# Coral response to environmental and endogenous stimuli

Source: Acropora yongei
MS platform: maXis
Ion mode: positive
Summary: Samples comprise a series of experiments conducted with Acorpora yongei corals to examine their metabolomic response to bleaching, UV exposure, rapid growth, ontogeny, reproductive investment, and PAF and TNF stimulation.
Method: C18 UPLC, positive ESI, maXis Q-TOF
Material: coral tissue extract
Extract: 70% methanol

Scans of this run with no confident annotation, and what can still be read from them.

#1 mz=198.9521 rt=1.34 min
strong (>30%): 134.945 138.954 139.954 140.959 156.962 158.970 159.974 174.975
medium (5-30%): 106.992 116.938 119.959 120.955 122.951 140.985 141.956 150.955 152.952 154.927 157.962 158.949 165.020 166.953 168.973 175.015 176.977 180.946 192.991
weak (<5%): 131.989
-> Reads as inorganic or metal-containing ion. This scan alone may not settle the call. (p = 0.69)

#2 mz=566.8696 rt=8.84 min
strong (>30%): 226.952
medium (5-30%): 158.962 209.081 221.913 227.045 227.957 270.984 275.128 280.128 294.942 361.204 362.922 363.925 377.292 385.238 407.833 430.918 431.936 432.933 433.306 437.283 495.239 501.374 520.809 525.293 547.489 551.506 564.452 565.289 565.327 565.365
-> Reads as inorganic or metal-containing ion. This scan alone may not settle the call. (p = 0.71)

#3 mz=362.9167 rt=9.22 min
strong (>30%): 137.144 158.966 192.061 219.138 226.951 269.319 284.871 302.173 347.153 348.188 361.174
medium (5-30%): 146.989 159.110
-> Reads as inorganic or metal-containing ion. This scan alone may not settle the call. (p = 0.77)

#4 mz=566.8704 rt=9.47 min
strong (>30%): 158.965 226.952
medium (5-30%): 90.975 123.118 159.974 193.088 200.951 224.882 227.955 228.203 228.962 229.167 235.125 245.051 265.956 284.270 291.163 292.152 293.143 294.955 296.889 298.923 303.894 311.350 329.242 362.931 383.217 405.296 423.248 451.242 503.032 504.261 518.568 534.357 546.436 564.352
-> Reads as inorganic or metal-containing ion. This scan alone may not settle the call. (p = 0.71)

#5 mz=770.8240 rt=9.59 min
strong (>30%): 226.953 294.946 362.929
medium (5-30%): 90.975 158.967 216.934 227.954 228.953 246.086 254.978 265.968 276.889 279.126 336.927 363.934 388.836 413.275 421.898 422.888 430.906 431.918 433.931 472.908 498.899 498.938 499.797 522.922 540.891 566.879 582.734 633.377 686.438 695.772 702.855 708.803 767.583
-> Reads as salt cluster ion (C8H13O23S2Na10+). This scan alone may not settle the call. (p = 0.78)

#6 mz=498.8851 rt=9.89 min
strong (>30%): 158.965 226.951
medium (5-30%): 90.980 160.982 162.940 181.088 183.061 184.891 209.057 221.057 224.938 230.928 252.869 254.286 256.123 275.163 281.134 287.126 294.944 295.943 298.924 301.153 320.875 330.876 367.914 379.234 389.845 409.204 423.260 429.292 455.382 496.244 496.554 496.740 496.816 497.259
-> Reads as inorganic or metal-containing ion. This scan alone may not settle the call. (p = 0.70)

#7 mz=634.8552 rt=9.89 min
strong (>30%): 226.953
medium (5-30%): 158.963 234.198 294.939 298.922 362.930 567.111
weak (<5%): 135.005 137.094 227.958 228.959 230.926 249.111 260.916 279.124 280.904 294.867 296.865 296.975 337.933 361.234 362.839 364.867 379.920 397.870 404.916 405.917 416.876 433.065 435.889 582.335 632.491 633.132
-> Reads as inorganic or metal-containing ion. This scan alone may not settle the call. (p = 0.75)

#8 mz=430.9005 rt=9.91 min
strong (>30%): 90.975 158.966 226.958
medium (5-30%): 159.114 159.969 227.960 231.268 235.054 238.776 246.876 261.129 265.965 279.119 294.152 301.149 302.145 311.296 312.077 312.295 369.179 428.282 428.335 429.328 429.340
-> Reads as inorganic or metal-containing ion. This scan alone may not settle the call. (p = 0.68)

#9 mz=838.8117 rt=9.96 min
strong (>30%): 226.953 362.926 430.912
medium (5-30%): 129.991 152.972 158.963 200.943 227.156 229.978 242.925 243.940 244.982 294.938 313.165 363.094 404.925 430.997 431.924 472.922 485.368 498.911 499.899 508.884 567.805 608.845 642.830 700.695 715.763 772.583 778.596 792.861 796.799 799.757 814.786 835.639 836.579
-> Reads as salt cluster ion (C9H11N2O25Na11K+). This scan alone may not settle the call. (p = 0.69)

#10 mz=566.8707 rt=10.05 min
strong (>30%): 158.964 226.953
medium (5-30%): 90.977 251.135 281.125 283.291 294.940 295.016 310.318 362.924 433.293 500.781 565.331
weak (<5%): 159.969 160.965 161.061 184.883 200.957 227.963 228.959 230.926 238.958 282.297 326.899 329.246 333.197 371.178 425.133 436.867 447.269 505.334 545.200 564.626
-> Reads as inorganic or metal-containing ion. (p = 0.80)

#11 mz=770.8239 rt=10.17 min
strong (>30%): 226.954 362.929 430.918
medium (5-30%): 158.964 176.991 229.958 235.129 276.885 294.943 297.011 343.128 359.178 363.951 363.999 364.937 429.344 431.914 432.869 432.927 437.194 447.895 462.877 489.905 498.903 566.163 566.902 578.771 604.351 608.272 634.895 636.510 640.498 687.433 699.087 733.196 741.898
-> Reads as salt cluster ion (C8H13O23S2Na10+). This scan alone may not settle the call. (p = 0.81)

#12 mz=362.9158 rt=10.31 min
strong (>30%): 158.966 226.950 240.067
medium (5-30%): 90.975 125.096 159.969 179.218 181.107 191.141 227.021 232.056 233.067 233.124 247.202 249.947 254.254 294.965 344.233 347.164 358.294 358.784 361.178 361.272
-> Reads as inorganic or metal-containing ion. This scan alone may not settle the call. (p = 0.73)

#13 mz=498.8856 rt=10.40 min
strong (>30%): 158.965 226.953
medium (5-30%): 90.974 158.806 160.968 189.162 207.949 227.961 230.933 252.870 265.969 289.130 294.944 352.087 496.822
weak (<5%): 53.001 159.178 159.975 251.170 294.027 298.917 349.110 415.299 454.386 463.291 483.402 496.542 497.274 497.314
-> Reads as inorganic or metal-containing ion. (p = 0.80)

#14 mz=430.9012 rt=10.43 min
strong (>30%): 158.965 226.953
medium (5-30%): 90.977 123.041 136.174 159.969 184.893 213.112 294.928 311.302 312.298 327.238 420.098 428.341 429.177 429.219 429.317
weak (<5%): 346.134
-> Reads as inorganic or metal-containing ion. (p = 0.80)

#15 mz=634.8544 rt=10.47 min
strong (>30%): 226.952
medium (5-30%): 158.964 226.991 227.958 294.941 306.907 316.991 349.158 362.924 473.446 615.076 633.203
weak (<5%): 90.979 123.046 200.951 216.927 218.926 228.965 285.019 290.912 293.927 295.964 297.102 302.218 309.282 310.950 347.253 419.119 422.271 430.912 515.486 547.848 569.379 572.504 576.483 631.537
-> Reads as inorganic or metal-containing ion. This scan alone may not settle the call. (p = 0.75)
